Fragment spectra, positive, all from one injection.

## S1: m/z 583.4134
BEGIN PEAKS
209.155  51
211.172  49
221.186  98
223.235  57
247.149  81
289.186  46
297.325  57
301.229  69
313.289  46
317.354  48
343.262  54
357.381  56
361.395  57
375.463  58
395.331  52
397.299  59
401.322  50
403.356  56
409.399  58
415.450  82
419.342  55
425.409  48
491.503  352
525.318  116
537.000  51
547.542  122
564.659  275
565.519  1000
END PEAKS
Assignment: Best ion formula, uncertain: C40H55O3+. Another ion of the same compound would help confirm this. Some main peaks are unassigned, so the spectrum may be mixed. Observed at 93.8 min. Energy setting: 35.

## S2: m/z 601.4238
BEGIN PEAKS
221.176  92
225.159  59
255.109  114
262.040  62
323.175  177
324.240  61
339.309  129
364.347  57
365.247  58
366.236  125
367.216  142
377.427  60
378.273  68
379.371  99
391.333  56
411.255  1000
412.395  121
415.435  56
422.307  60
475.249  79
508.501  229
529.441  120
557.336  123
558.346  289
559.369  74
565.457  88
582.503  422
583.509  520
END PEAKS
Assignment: Best ion formula, uncertain: C40H57O4+. A better scan would help confirm this. Some main peaks are unassigned, so the spectrum may be mixed. Observed at 93.8 min. Energy setting: 35.

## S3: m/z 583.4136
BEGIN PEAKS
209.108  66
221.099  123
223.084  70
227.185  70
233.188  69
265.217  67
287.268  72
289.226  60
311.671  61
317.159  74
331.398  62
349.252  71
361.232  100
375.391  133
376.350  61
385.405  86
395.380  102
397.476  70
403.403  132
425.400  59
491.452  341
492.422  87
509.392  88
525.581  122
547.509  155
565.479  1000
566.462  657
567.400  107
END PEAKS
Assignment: Best ion formula, uncertain: C40H55O3+. Another ion of the same compound would help confirm this. Some main peaks are unassigned, so the spectrum may be mixed. Observed at 93.9 min. Energy setting: 35.

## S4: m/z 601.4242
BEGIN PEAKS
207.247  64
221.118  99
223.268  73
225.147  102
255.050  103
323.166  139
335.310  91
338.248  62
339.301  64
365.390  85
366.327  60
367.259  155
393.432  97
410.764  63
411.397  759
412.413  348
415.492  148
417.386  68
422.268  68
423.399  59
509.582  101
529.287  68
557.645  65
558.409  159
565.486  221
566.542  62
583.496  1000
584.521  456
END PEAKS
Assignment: Best ion formula, uncertain: C40H57O4+. A better scan would help confirm this. Some main peaks are unassigned, so the spectrum may be mixed. Observed at 93.9 min. Energy setting: 35.

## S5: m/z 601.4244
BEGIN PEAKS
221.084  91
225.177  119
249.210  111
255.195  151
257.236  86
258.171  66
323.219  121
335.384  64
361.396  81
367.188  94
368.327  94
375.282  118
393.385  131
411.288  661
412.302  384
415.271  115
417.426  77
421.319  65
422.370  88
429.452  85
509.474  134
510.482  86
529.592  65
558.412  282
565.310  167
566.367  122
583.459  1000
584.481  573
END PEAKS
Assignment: Best ion formula, uncertain: C40H57O4+. A better scan would help confirm this. Some main peaks are unassigned, so the spectrum may be mixed. Observed at 94.0 min. Energy setting: 35.

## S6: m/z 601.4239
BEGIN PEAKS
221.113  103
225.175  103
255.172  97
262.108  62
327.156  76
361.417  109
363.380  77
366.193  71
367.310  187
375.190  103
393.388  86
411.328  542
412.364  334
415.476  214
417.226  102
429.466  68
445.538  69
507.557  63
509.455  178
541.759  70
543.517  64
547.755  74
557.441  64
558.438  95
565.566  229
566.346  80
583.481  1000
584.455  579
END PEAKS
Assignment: Best ion formula, uncertain: C40H57O4+. A better scan would help confirm this. Some main peaks are unassigned, so the spectrum may be mixed. Observed at 94.0 min. Energy setting: 35.

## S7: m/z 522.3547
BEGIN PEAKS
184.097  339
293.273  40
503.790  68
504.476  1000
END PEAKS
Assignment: Best ion formula, uncertain: C26H53NO7P+. A better scan would help confirm this. Some main peaks are unassigned, so the spectrum may be mixed. Observed at 94.1 min. Energy setting: 35.

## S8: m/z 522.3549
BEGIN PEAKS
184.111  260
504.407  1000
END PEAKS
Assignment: Best ion formula, uncertain: C26H53NO7P+. A better scan would help confirm this. Some main peaks are unassigned, so the spectrum may be mixed. Observed at 94.1 min. Energy setting: 35.

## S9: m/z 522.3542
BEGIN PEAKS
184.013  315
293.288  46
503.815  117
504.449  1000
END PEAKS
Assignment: Best ion formula, uncertain: C26H53NO7P+. A better scan would help confirm this. Some main peaks are unassigned, so the spectrum may be mixed. Observed at 94.1 min. Energy setting: 35.

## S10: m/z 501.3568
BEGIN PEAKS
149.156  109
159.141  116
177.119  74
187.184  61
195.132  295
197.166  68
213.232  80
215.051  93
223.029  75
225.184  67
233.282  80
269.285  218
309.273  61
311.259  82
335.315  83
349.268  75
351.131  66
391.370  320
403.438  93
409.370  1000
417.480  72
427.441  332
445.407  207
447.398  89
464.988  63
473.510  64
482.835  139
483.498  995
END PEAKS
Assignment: Best ion formula, uncertain: C31H49O5+. Some main peaks are unassigned, so the spectrum may be mixed. Observed at 94.4 min. Energy setting: 35.

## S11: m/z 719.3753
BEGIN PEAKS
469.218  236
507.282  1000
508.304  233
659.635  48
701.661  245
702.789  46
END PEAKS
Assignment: Formula candidates: C37H55N2O12+ (score 0.19, explains 47%). Observed at 95.0 min. Energy setting: 35.

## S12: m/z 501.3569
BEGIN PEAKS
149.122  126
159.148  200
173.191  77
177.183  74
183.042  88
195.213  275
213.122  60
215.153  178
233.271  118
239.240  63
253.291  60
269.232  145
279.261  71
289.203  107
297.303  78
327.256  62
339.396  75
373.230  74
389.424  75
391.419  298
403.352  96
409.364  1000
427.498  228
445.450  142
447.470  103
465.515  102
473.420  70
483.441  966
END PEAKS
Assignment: Small ions: 173.191 C11H25O+. Observed at 95.0 min. Energy setting: 35.

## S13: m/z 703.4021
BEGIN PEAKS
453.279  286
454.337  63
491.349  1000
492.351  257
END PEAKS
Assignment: Formula candidates: C34H59N2O13+ (score 0.12, explains 91%). Observed at 95.1 min. Energy setting: 35.

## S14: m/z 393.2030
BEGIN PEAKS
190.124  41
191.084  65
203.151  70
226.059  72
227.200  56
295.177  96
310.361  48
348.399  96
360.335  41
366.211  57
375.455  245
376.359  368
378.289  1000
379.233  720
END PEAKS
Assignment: Best ion formula, uncertain: C23H30NaO4+. Another ion of the same compound would help confirm this. Some main peaks are unassigned, so the spectrum may be mixed. Observed at 95.3 min. Energy setting: 35.

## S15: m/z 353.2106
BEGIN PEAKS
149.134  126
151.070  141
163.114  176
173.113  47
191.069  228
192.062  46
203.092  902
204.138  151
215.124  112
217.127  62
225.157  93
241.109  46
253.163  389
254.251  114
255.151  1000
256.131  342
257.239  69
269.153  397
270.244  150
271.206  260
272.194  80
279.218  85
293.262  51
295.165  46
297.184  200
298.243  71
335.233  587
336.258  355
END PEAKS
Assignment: Best ion formula, uncertain: C23H29O3+. Another ion of the same compound would help confirm this. Some main peaks are unassigned, so the spectrum may be mixed. Observed at 95.3 min. Energy setting: 35.

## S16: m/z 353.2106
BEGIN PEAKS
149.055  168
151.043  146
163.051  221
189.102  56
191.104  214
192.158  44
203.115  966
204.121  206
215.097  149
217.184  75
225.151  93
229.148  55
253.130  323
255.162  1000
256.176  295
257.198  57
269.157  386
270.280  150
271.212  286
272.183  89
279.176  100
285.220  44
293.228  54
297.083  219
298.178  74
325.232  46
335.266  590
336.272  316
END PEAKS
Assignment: Best ion formula, uncertain: C23H29O3+. Another ion of the same compound would help confirm this. Some main peaks are unassigned, so the spectrum may be mixed. Observed at 95.3 min. Energy setting: 35.

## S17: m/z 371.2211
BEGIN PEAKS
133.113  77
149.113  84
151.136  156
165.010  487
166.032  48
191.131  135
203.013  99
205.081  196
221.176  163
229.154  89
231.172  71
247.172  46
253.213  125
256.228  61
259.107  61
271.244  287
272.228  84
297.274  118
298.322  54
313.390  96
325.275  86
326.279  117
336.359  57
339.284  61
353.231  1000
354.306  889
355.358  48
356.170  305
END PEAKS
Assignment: Best ion formula, uncertain: C23H31O4+. A better scan would help confirm this. Some main peaks are unassigned, so the spectrum may be mixed. Observed at 95.4 min. Energy setting: 35.

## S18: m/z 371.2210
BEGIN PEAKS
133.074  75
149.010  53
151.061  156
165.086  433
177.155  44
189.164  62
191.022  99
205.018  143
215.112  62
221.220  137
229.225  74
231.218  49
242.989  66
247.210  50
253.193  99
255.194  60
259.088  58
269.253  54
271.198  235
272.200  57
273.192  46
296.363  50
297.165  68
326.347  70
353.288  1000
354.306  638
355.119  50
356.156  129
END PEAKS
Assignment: Best ion formula, uncertain: C23H31O4+. A better scan would help confirm this. Some main peaks are unassigned, so the spectrum may be mixed. Observed at 95.4 min. Energy setting: 35.

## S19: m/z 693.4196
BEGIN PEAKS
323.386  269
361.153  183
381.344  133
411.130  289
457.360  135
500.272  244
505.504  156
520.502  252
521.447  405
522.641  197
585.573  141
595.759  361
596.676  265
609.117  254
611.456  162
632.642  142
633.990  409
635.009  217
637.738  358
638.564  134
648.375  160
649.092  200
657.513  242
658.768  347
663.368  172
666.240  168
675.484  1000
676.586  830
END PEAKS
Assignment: Best ion formula, uncertain: C38H61O11+. Some main peaks are unassigned, so the spectrum may be mixed. Observed at 95.4 min. Energy setting: 35.

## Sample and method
Listed for the study as a whole: Petroselinum crispum, blank sample
MS platform: LTQ-FT (Thermo Fisher Scientific)
Run details: cultivar: Paramount; treatment: cultivation shelf grown; organism: Petroselinum crispum; tissue: shoot
Dataset: LC-MS analysis of parsley
